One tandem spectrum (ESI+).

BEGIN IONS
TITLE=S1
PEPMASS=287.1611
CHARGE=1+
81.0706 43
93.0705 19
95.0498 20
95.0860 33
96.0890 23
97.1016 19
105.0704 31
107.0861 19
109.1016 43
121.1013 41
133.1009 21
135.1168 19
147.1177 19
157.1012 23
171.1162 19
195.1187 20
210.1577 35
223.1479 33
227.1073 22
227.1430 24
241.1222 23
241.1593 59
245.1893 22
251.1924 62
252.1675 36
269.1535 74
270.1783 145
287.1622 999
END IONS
Best ion formula, uncertain: C16H24NaO3+. This ion alone may not settle the call. tR 9.5 min.

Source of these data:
Source given for the study: environmental samples
Mass spectrometer: Q Exactive
Setting: surface seawater, pier
Method: acidic mobile phase
Material: seawater dissolved organic matter
Title: 2D-DOM I
Tags: DOM, Metabolomics, Non-targted Metabolomics
